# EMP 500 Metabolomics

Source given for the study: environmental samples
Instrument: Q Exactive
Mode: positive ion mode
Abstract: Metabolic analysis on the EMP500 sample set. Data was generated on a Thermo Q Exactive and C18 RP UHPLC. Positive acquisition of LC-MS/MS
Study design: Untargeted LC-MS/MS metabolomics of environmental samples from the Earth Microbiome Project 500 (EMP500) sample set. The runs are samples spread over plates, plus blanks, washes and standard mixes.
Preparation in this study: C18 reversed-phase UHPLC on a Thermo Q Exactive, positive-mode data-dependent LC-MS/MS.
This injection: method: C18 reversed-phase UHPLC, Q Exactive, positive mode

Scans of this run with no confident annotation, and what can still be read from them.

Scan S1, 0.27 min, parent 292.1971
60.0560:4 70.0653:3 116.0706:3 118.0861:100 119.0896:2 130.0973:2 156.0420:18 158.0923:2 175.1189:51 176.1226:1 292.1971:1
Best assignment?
No formula scored well. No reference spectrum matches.

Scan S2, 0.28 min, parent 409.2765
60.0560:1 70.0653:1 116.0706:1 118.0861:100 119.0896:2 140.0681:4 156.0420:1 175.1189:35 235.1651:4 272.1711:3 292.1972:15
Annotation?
By mass alone: 118.0861 C5H12NO2+. No formula scored well. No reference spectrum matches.

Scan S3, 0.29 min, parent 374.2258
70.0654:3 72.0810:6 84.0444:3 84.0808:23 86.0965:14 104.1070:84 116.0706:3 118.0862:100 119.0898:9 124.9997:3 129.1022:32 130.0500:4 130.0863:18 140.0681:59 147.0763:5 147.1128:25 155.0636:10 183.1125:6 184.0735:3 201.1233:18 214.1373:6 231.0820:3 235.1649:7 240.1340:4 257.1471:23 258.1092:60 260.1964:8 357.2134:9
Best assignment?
By mass alone: 147.1128 C6H15N2O2+, 147.0763 C5H11N2O3+, 130.0863 C6H12NO2+, 118.0862 C5H12NO2+, 104.1070 C5H14NO+, 86.0965 C5H12N+, 84.0808 C5H10N+, 72.0810 C4H10N+. Possible markers: 104.1070 (choline), 84.0808 (lysine or pipecolate immonium). No formula scored well. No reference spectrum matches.

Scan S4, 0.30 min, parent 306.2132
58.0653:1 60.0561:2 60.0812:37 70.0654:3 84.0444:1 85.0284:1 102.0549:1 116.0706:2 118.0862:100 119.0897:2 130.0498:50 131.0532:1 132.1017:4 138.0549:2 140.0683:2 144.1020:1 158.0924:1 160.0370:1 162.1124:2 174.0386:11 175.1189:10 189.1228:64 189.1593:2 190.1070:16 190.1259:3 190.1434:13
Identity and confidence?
By mass alone: 118.0862 C5H12NO2+, 60.0812 C3H10N+. No formula scored well. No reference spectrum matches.

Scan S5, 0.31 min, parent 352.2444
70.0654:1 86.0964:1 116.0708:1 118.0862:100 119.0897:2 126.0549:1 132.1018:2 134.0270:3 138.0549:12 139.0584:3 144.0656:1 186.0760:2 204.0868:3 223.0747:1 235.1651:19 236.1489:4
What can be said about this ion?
By mass alone: 138.0549 C7H8NO2+, 118.0862 C5H12NO2+. No formula scored well. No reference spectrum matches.

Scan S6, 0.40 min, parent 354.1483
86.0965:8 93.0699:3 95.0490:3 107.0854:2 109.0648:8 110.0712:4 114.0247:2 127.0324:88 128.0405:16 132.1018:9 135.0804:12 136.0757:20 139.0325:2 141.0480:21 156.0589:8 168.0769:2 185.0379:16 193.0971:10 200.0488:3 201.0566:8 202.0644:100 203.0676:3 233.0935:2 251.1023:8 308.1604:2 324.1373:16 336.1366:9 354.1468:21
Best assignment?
Losses from the precursor: CH2O to 324.1373. By mass alone: 136.0757 C8H10NO+, 109.0648 C7H9O+, 86.0965 C5H12N+. Possible markers: 136.0757 (tyrosine immonium). Candidate ion formulas, none certain: C16H24N3O4S+ 0.47. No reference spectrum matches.

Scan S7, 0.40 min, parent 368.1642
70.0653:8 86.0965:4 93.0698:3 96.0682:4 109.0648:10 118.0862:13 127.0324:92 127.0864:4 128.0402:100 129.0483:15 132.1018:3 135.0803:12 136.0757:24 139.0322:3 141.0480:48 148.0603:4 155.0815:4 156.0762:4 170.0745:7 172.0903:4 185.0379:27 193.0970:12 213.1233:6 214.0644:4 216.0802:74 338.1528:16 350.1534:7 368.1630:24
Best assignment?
Losses from the precursor: CH2O to 338.1528. By mass alone: 136.0757 C8H10NO+, 118.0862 C5H12NO2+, 109.0648 C7H9O+, 70.0653 C4H8N+. Possible markers: 136.0757 (tyrosine immonium). Candidate ion formulas, none certain: C17H26N3O4S+ 0.30. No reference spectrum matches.

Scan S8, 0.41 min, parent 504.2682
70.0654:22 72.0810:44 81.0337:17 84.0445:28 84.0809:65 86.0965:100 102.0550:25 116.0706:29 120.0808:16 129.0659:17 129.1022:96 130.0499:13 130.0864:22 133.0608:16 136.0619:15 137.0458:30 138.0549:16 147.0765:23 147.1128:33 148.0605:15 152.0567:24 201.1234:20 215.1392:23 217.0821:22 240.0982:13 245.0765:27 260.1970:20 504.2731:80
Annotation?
By mass alone: 147.1128 C6H15N2O2+, 147.0765 C5H11N2O3+, 138.0549 C7H8NO2+, 130.0864 C6H12NO2+, 130.0499 C5H8NO3+, 129.1022 C6H13N2O+, 129.0659 C5H9N2O2+, 120.0808 C8H10N+, 116.0706 C5H10NO2+, 102.0550 C4H8NO2+, 86.0965 C5H12N+, 84.0809 C5H10N+, 84.0445 C4H6NO+, 81.0337 C5H5O+, 72.0810 C4H10N+, 70.0654 C4H8N+. Possible markers: 120.0808 (phenylalanine immonium), 86.0965 (leucine or isoleucine immonium), 84.0809 (lysine or pipecolate immonium). No formula scored well. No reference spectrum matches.

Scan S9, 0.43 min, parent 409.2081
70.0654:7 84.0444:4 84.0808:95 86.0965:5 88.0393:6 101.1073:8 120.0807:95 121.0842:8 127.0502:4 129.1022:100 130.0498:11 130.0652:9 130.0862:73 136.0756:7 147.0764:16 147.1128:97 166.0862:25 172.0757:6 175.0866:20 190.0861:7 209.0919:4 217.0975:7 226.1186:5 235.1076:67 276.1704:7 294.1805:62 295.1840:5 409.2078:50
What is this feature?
[M+H]+ of C19H28N4O6; a weak lead is Asp-Phe-Lys, NCCCCC(NC(=O)C(Cc1ccccc1)NC(=O)C(N)CC(=O)O)C(=O)O or something close to it. Class: Polypeptides. (p = 0.65).
Peak formulas, by exact mass: m/z 70.0654 C4H8N+; m/z 84.0444 C4H6NO+; m/z 84.0808 C5H10N+; m/z 86.0965 C5H12N+; m/z 88.0393 C3H6NO2+; m/z 101.1073 C5H13N2+; m/z 120.0807 C8H10N+; m/z 127.0502 C5H7N2O2+; m/z 129.1022 C6H13N2O+; m/z 130.0498 C5H8NO3+; m/z 130.0652 C9H8N+; m/z 130.0862 C6H12NO2+; m/z 136.0756 C8H10NO+; m/z 147.0764 C5H11N2O3+; m/z 147.1128 C6H15N2O2+; m/z 166.0862 C9H12NO2+; m/z 172.0757 C11H10NO+; m/z 175.0866 C10H11N2O+; m/z 190.0861 C11H12NO2+; m/z 209.0919 C10H13N2O3+; m/z 217.0975 C12H13N2O2+; m/z 226.1186 C10H16N3O3+; m/z 235.1076 C12H15N2O3+; m/z 276.1704 C15H22N3O2+; m/z 294.1805 C15H24N3O3+; m/z 409.2078 precursor
Chance of each structure for C19H28N4O6 [M+H]+: Asp-Phe-Lys, NCCCCC(NC(=O)C(Cc1ccccc1)NC(=O)C(N)CC(=O)O)C(=O)O 0.65; none of these 0.35

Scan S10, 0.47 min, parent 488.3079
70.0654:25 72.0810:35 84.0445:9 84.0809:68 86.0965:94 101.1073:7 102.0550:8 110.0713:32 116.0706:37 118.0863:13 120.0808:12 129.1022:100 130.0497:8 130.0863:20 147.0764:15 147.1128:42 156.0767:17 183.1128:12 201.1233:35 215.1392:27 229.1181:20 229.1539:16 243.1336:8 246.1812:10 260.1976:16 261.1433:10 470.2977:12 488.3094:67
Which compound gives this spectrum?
C22H42N5O7+; most likely C22H41N5O7 as [M+H]+. No structure assigned. Class: Polypeptides. (p = 0.85).
Peak formulas, by exact mass: m/z 70.0654 C4H8N+; m/z 72.0810 C4H10N+; m/z 84.0445 C4H6NO+; m/z 84.0809 C5H10N+; m/z 86.0965 C5H12N+; m/z 101.1073 C5H13N2+; m/z 102.0550 C4H8NO2+; m/z 110.0713 C5H8N3+; m/z 116.0706 C5H10NO2+; m/z 118.0863 C5H12NO2+; m/z 120.0808 C8H10N+; m/z 129.1022 C6H13N2O+; m/z 130.0497 C5H8NO3+; m/z 130.0863 C6H12NO2+; m/z 147.0764 C5H11N2O3+; m/z 147.1128 C6H15N2O2+; m/z 156.0767 C6H10N3O2+; m/z 183.1128 C9H15N2O2+; m/z 201.1233 C9H17N2O3+; m/z 215.1392 C10H19N2O3+; m/z 229.1181 C10H17N2O4+; m/z 229.1539 C11H21N2O3+; m/z 243.1336 C11H19N2O4+; m/z 246.1812 C11H24N3O3+; m/z 260.1976 C12H26N3O3+; m/z 470.2977 C22H40N5O6+ (H2O lost); m/z 488.3094 precursor
Chance of each structure for C22H41N5O7 [M+H]+: CC(C)CC(NC(=O)C(N)CCC(=O)O)C(=O)NC(C(=O)NC(CCCCN)C(=O)O)C(C)C (in silico) 0.05; CCC(C)C(NC(=O)C(N)CCC(=O)O)C(=O)NC(C(=O)NC(CCCCN)C(=O)O)C(C)C (in silico) 0.03; CC(C)CC(N)C(=O)NC(CCC(=O)O)C(=O)NC(C(=O)NC(CCCCN)C(=O)O)C(C)C (in silico) 0.03; none of these 0.89

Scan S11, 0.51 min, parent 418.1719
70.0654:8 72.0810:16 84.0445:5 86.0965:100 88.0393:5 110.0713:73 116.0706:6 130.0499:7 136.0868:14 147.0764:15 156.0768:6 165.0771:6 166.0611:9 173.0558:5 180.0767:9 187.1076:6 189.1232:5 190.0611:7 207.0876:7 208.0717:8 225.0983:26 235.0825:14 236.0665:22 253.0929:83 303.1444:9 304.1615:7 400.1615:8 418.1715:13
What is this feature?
[M+H]+ of C19H23N5O6; probably NC(CC(=O)O)C(=O)NC(Cc1cnc[nH]1)C(=O)NC(Cc1ccccc1)C(=O)O or a near isomer. Class: Polypeptides. (p = 0.82).
Peak formulas, by exact mass: m/z 70.0654 C4H8N+; m/z 72.0810 C4H10N+; m/z 84.0445 C4H6NO+; m/z 86.0965 C5H12N+; m/z 88.0393 C3H6NO2+; m/z 110.0713 C5H8N3+; m/z 116.0706 C5H10NO2+; m/z 130.0499 C5H8NO3+; m/z 136.0868 C7H10N3+; m/z 147.0764 C5H11N2O3+; m/z 156.0768 C6H10N3O2+; m/z 165.0771 C7H9N4O+; m/z 166.0611 C7H8N3O2+; m/z 173.0558 C6H9N2O4+; m/z 180.0767 C8H10N3O2+; m/z 187.1076 C8H15N2O3+; m/z 189.1232 C8H17N2O3+; m/z 190.0611 C9H8N3O2+; m/z 207.0876 C9H11N4O2+; m/z 208.0717 C9H10N3O3+; m/z 225.0983 C9H13N4O3+; m/z 235.0825 C10H11N4O3+; m/z 236.0665 C10H10N3O4+; m/z 253.0929 C10H13N4O4+; m/z 303.1444 C15H19N4O3+; m/z 400.1615 C19H22N5O5+ (H2O lost); m/z 418.1715 precursor
Chance of each structure for C19H23N5O6 [M+H]+: NC(CC(=O)O)C(=O)NC(Cc1cnc[nH]1)C(=O)NC(Cc1ccccc1)C(=O)O 0.82; none of these 0.18

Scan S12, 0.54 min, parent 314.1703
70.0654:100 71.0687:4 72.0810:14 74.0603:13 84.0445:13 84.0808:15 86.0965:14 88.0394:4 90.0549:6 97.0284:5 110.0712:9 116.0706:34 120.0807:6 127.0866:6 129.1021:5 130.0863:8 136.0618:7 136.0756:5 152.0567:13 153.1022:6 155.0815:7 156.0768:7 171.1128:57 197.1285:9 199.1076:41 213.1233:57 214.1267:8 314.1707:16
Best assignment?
[M+H]+ of C14H23N3O5; probably Thr-Pro-Pro, CC(O)C(N)C(=O)N1CCCC1C(=O)N1CCCC1C(=O)O or a near isomer. Class: Polypeptides. (p = 0.74).
Peak formulas, by exact mass: m/z 70.0654 C4H8N+; m/z 72.0810 C4H10N+; m/z 74.0603 C3H8NO+; m/z 84.0445 C4H6NO+; m/z 84.0808 C5H10N+; m/z 86.0965 C5H12N+; m/z 90.0549 C3H8NO2+; m/z 97.0284 C5H5O2+; m/z 110.0712 C5H8N3+; m/z 116.0706 C5H10NO2+; m/z 120.0807 C8H10N+; m/z 127.0866 C6H11N2O+; m/z 129.1021 C6H13N2O+; m/z 130.0863 C6H12NO2+; m/z 136.0756 C8H10NO+; m/z 153.1022 C8H13N2O+; m/z 155.0815 C7H11N2O2+; m/z 156.0768 C6H10N3O2+; m/z 171.1128 C8H15N2O2+; m/z 197.1285 C10H17N2O2+; m/z 199.1076 C9H15N2O3+; m/z 213.1233 C10H17N2O3+; m/z 314.1707 precursor
Chance of each structure for C14H23N3O5 [M+H]+: Thr-Pro-Pro, CC(O)C(N)C(=O)N1CCCC1C(=O)N1CCCC1C(=O)O 0.74; none of these 0.26

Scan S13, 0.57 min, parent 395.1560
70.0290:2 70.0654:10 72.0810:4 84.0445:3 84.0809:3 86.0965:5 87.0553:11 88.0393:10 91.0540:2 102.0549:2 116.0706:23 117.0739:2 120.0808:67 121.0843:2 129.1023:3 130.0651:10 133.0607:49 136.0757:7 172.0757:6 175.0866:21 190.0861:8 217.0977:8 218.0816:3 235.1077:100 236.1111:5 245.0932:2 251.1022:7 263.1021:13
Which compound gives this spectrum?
[M+H]+ of C17H22N4O7; probably Asp-Phe-Asn, NC(=O)CC(NC(=O)C(Cc1ccccc1)NC(=O)C(N)CC(=O)O)C(=O)O or a near isomer. Class: Polypeptides. (p = 0.73).
Peak formulas, by exact mass: m/z 70.0654 C4H8N+; m/z 72.0810 C4H10N+; m/z 86.0965 C5H12N+; m/z 87.0553 C3H7N2O+; m/z 88.0393 C3H6NO2+; m/z 116.0706 C5H10NO2+; m/z 120.0808 C8H10N+; m/z 130.0651 C9H8N+; m/z 133.0607 C4H9N2O3+; m/z 136.0757 C8H10NO+; m/z 172.0757 C11H10NO+; m/z 175.0866 C10H11N2O+; m/z 190.0861 C11H12NO2+; m/z 217.0977 C12H13N2O2+; m/z 235.1077 C12H15N2O3+; m/z 251.1022 C12H15N2O4+; m/z 263.1021 C13H15N2O4+
Chance of each structure for C17H22N4O7 [M+H]+: Asp-Phe-Asn, NC(=O)CC(NC(=O)C(Cc1ccccc1)NC(=O)C(N)CC(=O)O)C(=O)O 0.73; none of these 0.27

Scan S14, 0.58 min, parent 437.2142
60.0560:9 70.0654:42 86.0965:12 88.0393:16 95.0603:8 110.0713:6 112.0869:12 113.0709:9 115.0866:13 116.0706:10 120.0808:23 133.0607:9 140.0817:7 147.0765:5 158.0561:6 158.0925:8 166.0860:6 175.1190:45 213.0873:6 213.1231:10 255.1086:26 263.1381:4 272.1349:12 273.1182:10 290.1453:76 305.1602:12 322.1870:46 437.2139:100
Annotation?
[M+H]+ of C19H28N6O6; a weak lead is Asp-Arg-Phe, NC(N)=NCCCC(NC(=O)C(N)CC(=O)O)C(=O)NC(Cc1ccccc1)C(=O)O or something close to it. Class: Polypeptides. (p = 0.60).
Peak formulas, by exact mass: m/z 70.0654 C4H8N+; m/z 86.0965 C5H12N+; m/z 88.0393 C3H6NO2+; m/z 95.0603 C5H7N2+; m/z 110.0713 C5H8N3+; m/z 112.0869 C5H10N3+; m/z 113.0709 C5H9N2O+; m/z 115.0866 C5H11N2O+; m/z 116.0706 C5H10NO2+; m/z 120.0808 C8H10N+; m/z 133.0607 C4H9N2O3+; m/z 140.0817 C6H10N3O+; m/z 147.0765 C5H11N2O3+; m/z 158.0561 C5H8N3O3+; m/z 158.0925 C6H12N3O2+; m/z 166.0860 C9H12NO2+; m/z 175.1190 C6H15N4O2+; m/z 213.1231 C10H17N2O3+; m/z 255.1086 C10H15N4O4+; m/z 263.1381 C14H19N2O3+; m/z 272.1349 C10H18N5O4+; m/z 273.1182 C10H17N4O5+; m/z 290.1453 C10H20N5O5+; m/z 305.1602 C15H21N4O3+; m/z 322.1870 C15H24N5O3+; m/z 437.2139 precursor
Chance of each structure for C19H28N6O6 [M+H]+: Asp-Arg-Phe, NC(N)=NCCCC(NC(=O)C(N)CC(=O)O)C(=O)NC(Cc1ccccc1)C(=O)O 0.60; none of these 0.40

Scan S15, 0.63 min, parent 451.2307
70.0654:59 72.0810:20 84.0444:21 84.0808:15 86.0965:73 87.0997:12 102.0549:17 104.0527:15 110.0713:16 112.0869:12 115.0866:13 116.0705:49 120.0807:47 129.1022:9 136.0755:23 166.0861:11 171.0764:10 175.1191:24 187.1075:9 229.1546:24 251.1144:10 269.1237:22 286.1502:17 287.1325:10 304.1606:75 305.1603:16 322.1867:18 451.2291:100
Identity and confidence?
[M+H]+ of C20H30N6O6; a weak lead is Glu-Arg-Phe, NC(N)=NCCCC(NC(=O)C(N)CCC(=O)O)C(=O)NC(Cc1ccccc1)C(=O)O or something close to it. Class: Polypeptides. (p = 0.58).
Peak formulas, by exact mass: m/z 70.0654 C4H8N+; m/z 72.0810 C4H10N+; m/z 84.0444 C4H6NO+; m/z 84.0808 C5H10N+; m/z 86.0965 C5H12N+; m/z 102.0549 C4H8NO2+; m/z 110.0713 C5H8N3+; m/z 112.0869 C5H10N3+; m/z 115.0866 C5H11N2O+; m/z 116.0705 C5H10NO2+; m/z 120.0807 C8H10N+; m/z 129.1022 C6H13N2O+; m/z 136.0755 C8H10NO+; m/z 166.0861 C9H12NO2+; m/z 171.0764 C7H11N2O3+; m/z 175.1191 C6H15N4O2+; m/z 187.1075 C8H15N2O3+; m/z 229.1546 C11H21N2O3+; m/z 251.1144 C11H15N4O3+; m/z 269.1237 C11H17N4O4+; m/z 286.1502 C11H20N5O4+; m/z 304.1606 C11H22N5O5+; m/z 305.1603 C15H21N4O3+; m/z 322.1867 C15H24N5O3+; m/z 451.2291 precursor
Chance of each structure for C20H30N6O6 [M+H]+: Glu-Arg-Phe, NC(N)=NCCCC(NC(=O)C(N)CCC(=O)O)C(=O)NC(Cc1ccccc1)C(=O)O 0.58; none of these 0.42

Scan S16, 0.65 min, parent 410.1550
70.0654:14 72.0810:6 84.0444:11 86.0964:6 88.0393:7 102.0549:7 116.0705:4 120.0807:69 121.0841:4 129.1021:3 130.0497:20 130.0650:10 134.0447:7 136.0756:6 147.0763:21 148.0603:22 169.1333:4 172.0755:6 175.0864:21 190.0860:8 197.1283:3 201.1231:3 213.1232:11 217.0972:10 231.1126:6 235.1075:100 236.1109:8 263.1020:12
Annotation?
[M+H]+ of C18H23N3O8; a weak lead is Asp-Phe-Glu, NC(CC(=O)O)C(=O)NC(Cc1ccccc1)C(=O)NC(CCC(=O)O)C(=O)O or something close to it. (p = 0.70).
Peak formulas, by exact mass: m/z 70.0654 C4H8N+; m/z 72.0810 C4H10N+; m/z 84.0444 C4H6NO+; m/z 86.0964 C5H12N+; m/z 88.0393 C3H6NO2+; m/z 102.0549 C4H8NO2+; m/z 120.0807 C8H10N+; m/z 130.0497 C5H8NO3+; m/z 130.0650 C9H8N+; m/z 134.0447 C4H8NO4+; m/z 136.0756 C8H10NO+; m/z 147.0763 C5H11N2O3+; m/z 148.0603 C5H10NO4+; m/z 172.0755 C11H10NO+; m/z 175.0864 C10H11N2O+; m/z 190.0860 C11H12NO2+; m/z 213.1232 C10H17N2O3+; m/z 217.0972 C12H13N2O2+; m/z 231.1126 C13H15N2O2+; m/z 235.1075 C12H15N2O3+; m/z 263.1020 C13H15N2O4+
Chance of each structure for C18H23N3O8 [M+H]+: Asp-Phe-Glu, NC(CC(=O)O)C(=O)NC(Cc1ccccc1)C(=O)NC(CCC(=O)O)C(=O)O 0.70; none of these 0.30

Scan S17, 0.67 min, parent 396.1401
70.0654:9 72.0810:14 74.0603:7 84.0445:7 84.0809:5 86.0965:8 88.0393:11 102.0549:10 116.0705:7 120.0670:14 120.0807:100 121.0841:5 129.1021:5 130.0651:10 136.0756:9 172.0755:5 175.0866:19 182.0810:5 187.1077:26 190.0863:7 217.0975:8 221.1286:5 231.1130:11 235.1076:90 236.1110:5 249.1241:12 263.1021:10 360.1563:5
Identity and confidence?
[M+H]+ of C17H21N3O8; a weak lead is Asp-Phe-Asp, NC(CC(=O)O)C(=O)NC(Cc1ccccc1)C(=O)NC(CC(=O)O)C(=O)O or something close to it. Class: Polypeptides. (p = 0.67).
Peak formulas, by exact mass: m/z 70.0654 C4H8N+; m/z 72.0810 C4H10N+; m/z 74.0603 C3H8NO+; m/z 84.0445 C4H6NO+; m/z 84.0809 C5H10N+; m/z 86.0965 C5H12N+; m/z 88.0393 C3H6NO2+; m/z 102.0549 C4H8NO2+; m/z 116.0705 C5H10NO2+; m/z 120.0807 C8H10N+; m/z 129.1021 C6H13N2O+; m/z 130.0651 C9H8N+; m/z 136.0756 C8H10NO+; m/z 172.0755 C11H10NO+; m/z 175.0866 C10H11N2O+; m/z 182.0810 C9H12NO3+; m/z 187.1077 C8H15N2O3+; m/z 190.0863 C11H12NO2+; m/z 217.0975 C12H13N2O2+; m/z 221.1286 C12H17N2O2+; m/z 231.1130 C13H15N2O2+; m/z 235.1076 C12H15N2O3+; m/z 249.1241 C13H17N2O3+; m/z 263.1021 C13H15N2O4+
Chance of each structure for C17H21N3O8 [M+H]+: Asp-Phe-Asp, NC(CC(=O)O)C(=O)NC(Cc1ccccc1)C(=O)NC(CC(=O)O)C(=O)O 0.67; Phe-Asp-Asp, NC(Cc1ccccc1)C(=O)NC(CC(=O)O)C(=O)NC(CC(=O)O)C(=O)O 0.04; none of these 0.29

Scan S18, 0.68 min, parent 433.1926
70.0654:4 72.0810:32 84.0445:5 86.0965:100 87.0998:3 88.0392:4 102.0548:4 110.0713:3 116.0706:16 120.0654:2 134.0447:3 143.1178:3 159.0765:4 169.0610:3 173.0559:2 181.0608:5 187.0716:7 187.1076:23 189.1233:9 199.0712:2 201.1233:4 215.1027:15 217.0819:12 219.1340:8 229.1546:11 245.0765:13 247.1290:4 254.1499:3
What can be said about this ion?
C17H29N4O9+; most likely C17H28N4O9 as [M+H]+. No structure assigned. Class: Polypeptides. (p = 0.88).
Peak formulas, by exact mass: m/z 72.0810 C4H10N+; m/z 84.0445 C4H6NO+; m/z 86.0965 C5H12N+; m/z 88.0392 C3H6NO2+; m/z 102.0548 C4H8NO2+; m/z 116.0706 C5H10NO2+; m/z 181.0608 C8H9N2O3+; m/z 187.0716 C7H11N2O4+; m/z 187.1076 C8H15N2O3+; m/z 189.1233 C8H17N2O3+; m/z 215.1027 C9H15N2O4+; m/z 217.0819 C8H13N2O5+; m/z 219.1340 C9H19N2O4+; m/z 229.1546 C11H21N2O3+; m/z 245.0765 C9H13N2O6+

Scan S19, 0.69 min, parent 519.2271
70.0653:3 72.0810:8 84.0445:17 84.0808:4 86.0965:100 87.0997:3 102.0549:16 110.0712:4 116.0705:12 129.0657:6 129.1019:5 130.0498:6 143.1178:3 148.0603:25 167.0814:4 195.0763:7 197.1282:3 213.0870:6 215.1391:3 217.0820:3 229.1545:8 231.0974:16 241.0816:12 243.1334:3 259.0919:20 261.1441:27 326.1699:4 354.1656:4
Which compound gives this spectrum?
By mass alone: 130.0498 C5H8NO3+, 129.0657 C5H9N2O2+, 116.0705 C5H10NO2+, 102.0549 C4H8NO2+, 86.0965 C5H12N+, 84.0445 C4H6NO+, 72.0810 C4H10N+. Possible markers: 86.0965 (leucine or isoleucine immonium), 84.0445 (glutamate or glutamine fragment). No formula scored well. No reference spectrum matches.
